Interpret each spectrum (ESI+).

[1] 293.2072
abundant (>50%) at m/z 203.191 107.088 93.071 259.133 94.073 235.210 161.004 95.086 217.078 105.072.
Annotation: Tentative composition C18H29O3+. A better scan would help confirm this. Much of the strong signal is not assigned to this ion. tR 5.8 min.

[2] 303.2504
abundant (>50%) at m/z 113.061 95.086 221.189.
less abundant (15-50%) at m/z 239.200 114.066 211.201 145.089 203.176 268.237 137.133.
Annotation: Tentative composition C17H35O4+. A better scan would help confirm this. tR 5.9 min.

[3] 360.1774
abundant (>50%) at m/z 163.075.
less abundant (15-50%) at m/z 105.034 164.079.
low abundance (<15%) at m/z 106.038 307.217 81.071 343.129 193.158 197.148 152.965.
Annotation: Tentative composition C20H26NO5+. A better scan would help confirm this. tR 5.9 min.
Peak formulas, by exact mass: 105.034 C7H5O+; 163.075 C10H11O2+ loss of C10H15NO3

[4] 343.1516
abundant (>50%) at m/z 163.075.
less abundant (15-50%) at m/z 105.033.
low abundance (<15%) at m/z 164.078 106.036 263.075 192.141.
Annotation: [M+H]+ of C20H22O5; best candidate, uncertain: Di(propylene glycol) dibenzoate, CC(COCC(C)OC(=O)c1ccccc1)OC(=O)c1ccccc1. A better scan would help confirm this. tR 5.9 min.
Peak formulas, by exact mass: 105.033 C7H5O+; 163.075 C10H11O2+ loss of C10H12O3
Ranked candidates for C20H22O5 [M+H]+: Di(propylene glycol) dibenzoate, CC(COCC(C)OC(=O)c1ccccc1)OC(=O)c1ccccc1 59%; 2-(2-benzoyloxypropoxy)propyl benzoate, CC(COC(=O)c1ccccc1)OCC(C)OC(=O)c1ccccc1 8%; 3-(3-benzoyloxypropoxy)propyl benzoate, O=C(OCCCOCCCOC(=O)c1ccccc1)c1ccccc1 4%; something else 29%

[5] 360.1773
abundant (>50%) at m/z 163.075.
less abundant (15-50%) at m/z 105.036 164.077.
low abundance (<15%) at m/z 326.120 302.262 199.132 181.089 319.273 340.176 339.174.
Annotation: Tentative composition C20H26NO5+. A better scan would help confirm this. tR 6.0 min.
Peak formulas, by exact mass: 163.075 C10H11O2+ loss of C10H15NO3; 199.132 C11H19O3+ loss of C9H7NO2

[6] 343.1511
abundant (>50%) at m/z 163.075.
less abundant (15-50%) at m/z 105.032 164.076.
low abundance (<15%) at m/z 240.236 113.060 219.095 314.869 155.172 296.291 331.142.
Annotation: [M+H]+ of C20H22O5; probably Di(propylene glycol) dibenzoate, CC(COCC(C)OC(=O)c1ccccc1)OC(=O)c1ccccc1 or a near isomer. tR 6.0 min.
Peak formulas, by exact mass: 105.032 C7H5O+; 113.060 C6H9O2+; 163.075 C10H11O2+ loss of C10H12O3
Ranked candidates for C20H22O5 [M+H]+: Di(propylene glycol) dibenzoate, CC(COCC(C)OC(=O)c1ccccc1)OC(=O)c1ccccc1 43%; 2-(2-benzoyloxypropoxy)propyl benzoate, CC(COC(=O)c1ccccc1)OCC(C)OC(=O)c1ccccc1 6%; 3-(3-benzoyloxypropoxy)propyl benzoate, O=C(OCCCOCCCOC(=O)c1ccccc1)c1ccccc1 5%; something else 46%

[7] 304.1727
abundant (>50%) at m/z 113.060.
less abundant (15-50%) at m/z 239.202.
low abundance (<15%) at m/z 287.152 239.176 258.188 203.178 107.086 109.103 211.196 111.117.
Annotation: Likely formula C14H22O6 ([M+NH4]+, ion C14H26NO6+). A better scan would help confirm this. tR 6.0 min.
Peak formulas, by exact mass: 107.086 C8H11+ loss of C6H15NO6; 111.117 C8H15+ loss of C6H11NO6; 113.060 C6H9O2+ loss of C8H17NO4; 287.152 C14H23O6+ loss of NH3
Ranked candidates for C14H22O6 [M+NH4]+: C=C(C)C(=O)OCCOCCOCCOC(=O)C(=C)C 36%; CC=CC(=O)OCCOCCOCCOC(=O)C=CC 3%; something else 61%

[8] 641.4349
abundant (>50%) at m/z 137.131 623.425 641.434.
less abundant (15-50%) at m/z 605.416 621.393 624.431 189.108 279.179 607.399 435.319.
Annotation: Losses from the precursor: H2O to 623.425, 2 H2O to 605.416. Formula: undetermined. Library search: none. tR 6.0 min.

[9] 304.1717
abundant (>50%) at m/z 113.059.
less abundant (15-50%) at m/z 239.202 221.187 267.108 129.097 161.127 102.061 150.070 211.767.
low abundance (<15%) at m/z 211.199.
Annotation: Tentative composition C14H26NO6+. A better scan would help confirm this. Much of the strong signal is not assigned to this ion. tR 6.0 min.

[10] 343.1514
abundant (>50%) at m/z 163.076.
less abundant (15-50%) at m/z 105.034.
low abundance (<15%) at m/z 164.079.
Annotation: [M+H]+ of C20H22O5; best candidate, uncertain: Di(propylene glycol) dibenzoate, CC(COCC(C)OC(=O)c1ccccc1)OC(=O)c1ccccc1. Class: Benzene and substituted derivatives. tR 6.0 min.
Peak formulas, by exact mass: 105.034 C7H5O+; 163.076 C10H11O2+ loss of C10H12O3
Ranked candidates for C20H22O5 [M+H]+: Di(propylene glycol) dibenzoate, CC(COCC(C)OC(=O)c1ccccc1)OC(=O)c1ccccc1 61%; 2-(2-benzoyloxypropoxy)propyl benzoate, CC(COC(=O)c1ccccc1)OCC(C)OC(=O)c1ccccc1 11%; 3-(3-benzoyloxypropoxy)propyl benzoate, O=C(OCCCOCCCOC(=O)c1ccccc1)c1ccccc1 10%; 2-(1-benzoyloxypropan-2-yloxy)propyl benzoate, CC(COC(=O)c1ccccc1)OC(C)COC(=O)c1ccccc1 9%; something else 9%

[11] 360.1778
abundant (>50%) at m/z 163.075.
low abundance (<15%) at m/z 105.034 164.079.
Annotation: [M+NH4]+ of C20H22O5; best candidate, uncertain: Di(propylene glycol) dibenzoate, CC(COCC(C)OC(=O)c1ccccc1)OC(=O)c1ccccc1. tR 6.1 min.
Peak formulas, by exact mass: 105.034 C7H5O+; 163.075 C10H11O2+ loss of C10H15NO3
Ranked candidates for C20H22O5 [M+NH4]+: Di(propylene glycol) dibenzoate, CC(COCC(C)OC(=O)c1ccccc1)OC(=O)c1ccccc1 63%; 2-(2-benzoyloxypropoxy)propyl benzoate, CC(COC(=O)c1ccccc1)OCC(C)OC(=O)c1ccccc1 14%; 2-(1-benzoyloxypropan-2-yloxy)propyl benzoate, CC(COC(=O)c1ccccc1)OC(C)COC(=O)c1ccccc1 6%; 3-(3-benzoyloxypropoxy)propyl benzoate, O=C(OCCCOCCCOC(=O)c1ccccc1)c1ccccc1 4%; something else 13%

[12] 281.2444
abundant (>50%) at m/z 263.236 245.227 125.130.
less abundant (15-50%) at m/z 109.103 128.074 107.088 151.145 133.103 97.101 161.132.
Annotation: Tentative composition C18H33O2+. Much of the strong signal is not assigned to this ion. tR 6.2 min.

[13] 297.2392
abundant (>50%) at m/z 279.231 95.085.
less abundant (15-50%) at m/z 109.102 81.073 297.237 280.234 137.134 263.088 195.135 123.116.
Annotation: Tentative composition C18H33O3+. tR 6.3 min.
Peak formulas, by exact mass: 95.085 C7H11+; 109.102 C8H13+ loss of C10H20O3; 123.116 C9H15+ loss of C9H18O3; 137.134 C10H17+ loss of C8H16O3; 279.231 C18H31O2+ loss of H2O

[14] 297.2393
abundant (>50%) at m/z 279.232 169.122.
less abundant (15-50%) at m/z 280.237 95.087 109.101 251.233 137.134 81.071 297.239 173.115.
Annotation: Tentative composition C18H33O3+. tR 6.3 min.
Peak formulas, by exact mass: 81.071 C6H9+; 95.087 C7H11+; 109.101 C8H13+ loss of C10H20O3; 137.134 C10H17+ loss of C8H16O3; 169.122 C10H17O2+ loss of C8H16O; 279.232 C18H31O2+ loss of H2O

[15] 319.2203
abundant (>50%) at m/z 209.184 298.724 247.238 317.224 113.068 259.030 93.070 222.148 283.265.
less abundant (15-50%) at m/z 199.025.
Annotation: Tentative composition C18H32NaO3+. Another ion of the same compound would help confirm this. tR 6.3 min.

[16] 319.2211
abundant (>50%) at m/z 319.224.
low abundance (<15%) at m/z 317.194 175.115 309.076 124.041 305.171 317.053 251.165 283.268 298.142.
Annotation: Composition C18H32NaO3+; not identified further. Another ion of the same compound would help confirm this. tR 6.4 min.

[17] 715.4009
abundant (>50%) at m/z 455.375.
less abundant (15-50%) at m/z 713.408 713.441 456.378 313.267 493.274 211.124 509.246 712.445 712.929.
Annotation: Formula: undetermined. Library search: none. tR 6.4 min.

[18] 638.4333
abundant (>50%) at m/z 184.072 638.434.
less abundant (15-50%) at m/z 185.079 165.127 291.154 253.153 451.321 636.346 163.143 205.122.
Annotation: Tentative composition C32H65NO9P+. A better scan would help confirm this. tR 6.4 min.
Peak formulas, by exact mass: 165.127 C11H17O+; 184.072 C5H15NO4P+; 185.079 C9H13O4+; 205.122 C13H17O2+; 451.321 C23H48O6P+ loss of C9H17NO3; 638.434 C32H65NO9P+ precursor

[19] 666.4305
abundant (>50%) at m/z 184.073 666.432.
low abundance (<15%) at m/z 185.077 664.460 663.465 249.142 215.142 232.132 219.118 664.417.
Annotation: Probably PC 25:1;O2, C33H64NO10P, as [M+H]+. tR 6.4 min.
Peak formulas, by exact mass: 184.073 C5H15NO4P+; 666.432 C33H65NO10P+ precursor

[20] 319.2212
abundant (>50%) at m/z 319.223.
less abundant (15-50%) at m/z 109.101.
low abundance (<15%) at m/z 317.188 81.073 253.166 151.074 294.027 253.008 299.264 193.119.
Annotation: Tentative composition C18H32NaO3+. Another ion of the same compound would help confirm this. tR 6.5 min.

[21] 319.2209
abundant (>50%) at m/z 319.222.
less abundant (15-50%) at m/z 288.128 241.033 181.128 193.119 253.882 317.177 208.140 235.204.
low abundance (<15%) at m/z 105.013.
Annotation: Tentative composition C18H32NaO3+. Another ion of the same compound would help confirm this. Much of the strong signal is not assigned to this ion. tR 6.5 min.

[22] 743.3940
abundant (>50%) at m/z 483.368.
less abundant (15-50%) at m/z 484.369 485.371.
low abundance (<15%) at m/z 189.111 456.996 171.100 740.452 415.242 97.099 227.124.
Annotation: Probably PI 25:1;O2, C34H63O15P, as [M+H]+. tR 6.5 min.
Peak formulas, by exact mass: 171.100 C9H15O3+; 189.111 C9H17O4+; 415.242 C18H40O8P+; 483.368 C28H51O6+; 485.371 C28H54O4P+

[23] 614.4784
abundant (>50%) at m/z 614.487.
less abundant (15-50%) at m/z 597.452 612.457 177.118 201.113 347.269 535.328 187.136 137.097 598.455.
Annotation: Composition C31H68NO10+; not identified further. A better scan would help confirm this. tR 6.6 min.

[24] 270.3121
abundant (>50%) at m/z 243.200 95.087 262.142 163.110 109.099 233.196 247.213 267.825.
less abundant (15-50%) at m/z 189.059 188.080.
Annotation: Tentative composition C18H40N+. A better scan would help confirm this. tR 6.6 min.

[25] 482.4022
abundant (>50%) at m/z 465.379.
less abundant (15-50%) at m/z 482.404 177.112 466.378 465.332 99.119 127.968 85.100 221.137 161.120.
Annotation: Tentative composition C25H56NO7+. A better scan would help confirm this. tR 6.6 min.
Peak formulas, by exact mass: 85.100 C6H13+; 99.119 C7H15+; 465.379 C25H53O7+ loss of NH3; 466.378 C24H52NO7+ loss of CH4; 482.404 C25H56NO7+ precursor

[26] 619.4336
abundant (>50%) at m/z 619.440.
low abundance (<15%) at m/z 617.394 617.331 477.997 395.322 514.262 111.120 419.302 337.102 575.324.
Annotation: Tentative composition C31H64NaO10+. Another ion of the same compound would help confirm this. tR 6.6 min.

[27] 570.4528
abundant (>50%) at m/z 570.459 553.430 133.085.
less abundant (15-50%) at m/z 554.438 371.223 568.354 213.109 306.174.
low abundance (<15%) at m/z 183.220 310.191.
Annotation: Tentative composition C29H64NO9+. A better scan would help confirm this. tR 6.6 min.

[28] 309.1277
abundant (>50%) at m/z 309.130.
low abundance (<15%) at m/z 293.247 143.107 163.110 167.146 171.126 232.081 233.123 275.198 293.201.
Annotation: Tentative composition C14H22NaO6+. Another ion of the same compound would help confirm this. tR 6.7 min.

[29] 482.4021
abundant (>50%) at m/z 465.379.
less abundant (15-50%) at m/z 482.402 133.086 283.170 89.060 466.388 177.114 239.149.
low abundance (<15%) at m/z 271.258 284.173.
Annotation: Likely formula C25H52O7 ([M+NH4]+, ion C25H56NO7+). A better scan would help confirm this. tR 6.7 min.
Peak formulas, by exact mass: 239.149 C10H23O6+; 465.379 C25H53O7+ loss of NH3; 482.402 C25H56NO7+ precursor
Ranked candidates for C25H52O7 [M+NH4]+: CCCCCCCCCCCCCOCCOCCOCCOCCOCCOCCO 27%; CC(C)CCCCCCCCCCOCCOCCOCCOCCOCCOCCO 12%; something else 61%

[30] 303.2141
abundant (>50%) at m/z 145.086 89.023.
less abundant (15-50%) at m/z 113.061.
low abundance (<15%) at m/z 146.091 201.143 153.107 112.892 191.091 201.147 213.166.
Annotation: [M+H]+ of C16H30O5; best candidate, uncertain: dibutyl 2-butoxybutanedioate, CCCCOC(=O)CC(OCCCC)C(=O)OCCCC. tR 6.7 min.
Peak formulas, by exact mass: 89.023 C3H5O3+; 113.061 C6H9O2+ loss of C10H22O3; 145.086 C7H13O3+ loss of C9H18O2; 191.091 C8H15O5+ loss of C8H16; 201.147 C11H21O3+ loss of C5H10O2; 213.166 C16H21+ loss of H10O5
Ranked candidates for C16H30O5 [M+H]+: dibutyl 2-butoxybutanedioate, CCCCOC(=O)CC(OCCCC)C(=O)OCCCC 68%; bis(2-methylpropyl) 2-(2-methylpropoxy)butanedioate, CC(C)COC(=O)CC(OCC(C)C)C(=O)OCC(C)C 3%; something else 29%

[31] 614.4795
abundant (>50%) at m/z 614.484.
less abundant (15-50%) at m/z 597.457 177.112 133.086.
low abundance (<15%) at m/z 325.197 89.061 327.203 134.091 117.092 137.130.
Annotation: Likely formula C31H64O10 ([M+NH4]+, ion C31H68NO10+). A better scan would help confirm this. tR 6.7 min.
Peak formulas, by exact mass: 89.061 C4H9O2+; 117.092 C6H13O2+; 133.086 C6H13O3+; 177.112 C8H17O4+; 327.203 C14H31O8+; 597.457 C31H65O10+ loss of NH3; 614.484 C31H68NO10+ precursor
Ranked candidates for C31H64O10 [M+NH4]+: CCCCCCCCCCCCCOCCOCCOCCOCCOCCOCCOCCOCCOCCO 32%; CC(C)CCCCCCCCCCOCCOCCOCCOCCOCCOCCOCCOCCOCCO 3%; CCCCCCCOCCOCCOCCOCCOCCOCCOCCOCCOCCOCCCCCC 3%; something else 62%

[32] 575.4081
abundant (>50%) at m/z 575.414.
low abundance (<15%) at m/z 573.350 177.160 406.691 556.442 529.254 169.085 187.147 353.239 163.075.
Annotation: Tentative composition C29H60NaO9+. Another ion of the same compound would help confirm this. tR 6.8 min.

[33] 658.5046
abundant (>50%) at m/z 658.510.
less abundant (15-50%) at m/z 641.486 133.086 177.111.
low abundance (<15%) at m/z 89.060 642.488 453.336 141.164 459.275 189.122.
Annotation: Tentative composition C33H72NO11+. A better scan would help confirm this. tR 6.8 min.
Peak formulas, by exact mass: 89.060 C4H9O2+; 133.086 C6H13O3+; 141.164 C10H21+; 177.111 C8H17O4+; 641.486 C33H69O11+ loss of NH3; 658.510 C33H72NO11+ precursor

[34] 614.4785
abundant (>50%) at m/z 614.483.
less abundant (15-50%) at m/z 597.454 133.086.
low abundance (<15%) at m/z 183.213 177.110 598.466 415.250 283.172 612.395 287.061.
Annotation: Tentative composition C31H68NO10+. A better scan would help confirm this. tR 6.8 min.

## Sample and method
Instrument: maXis
Method: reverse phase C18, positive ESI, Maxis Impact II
Run type: blank
Dataset: Lululemon clothes study
Repository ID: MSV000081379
